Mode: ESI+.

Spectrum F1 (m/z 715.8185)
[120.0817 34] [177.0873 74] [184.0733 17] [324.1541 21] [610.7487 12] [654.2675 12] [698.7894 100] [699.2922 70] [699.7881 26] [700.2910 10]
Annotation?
Reads as multiply charged ion. Another ion of the same compound would help confirm this. Eluted at 544 s. Collision energy 20.

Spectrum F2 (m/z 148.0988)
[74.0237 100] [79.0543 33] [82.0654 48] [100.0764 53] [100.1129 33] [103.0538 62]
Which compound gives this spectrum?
Ion formula C6H14NO3+; adduct and structure open. A better scan would help confirm this. Eluted at 545 s. Collision energy 20.
Peak assignments: 74.0237: C2H4NO2+; 82.0654: C5H8N+; 100.0764: C5H10NO+

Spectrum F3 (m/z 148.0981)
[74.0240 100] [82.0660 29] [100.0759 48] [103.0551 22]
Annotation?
Ion formula C6H14NO3+; adduct and structure open. A better scan would help confirm this. Eluted at 546 s. Collision energy 20.
Peak assignments: 74.0240: C2H4NO2+; 82.0660: C5H8N+; 100.0759: C5H10NO+

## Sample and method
Species: Homo sapiens
Instrument: Bruker Impact II QqTOF
Clinical group: compensated NAFLD-related cirrhosis
Method: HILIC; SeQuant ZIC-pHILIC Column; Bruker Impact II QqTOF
Material: serum
Sample: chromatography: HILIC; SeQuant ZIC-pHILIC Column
Project: Cirrhosis-related metabolomics study
Accession: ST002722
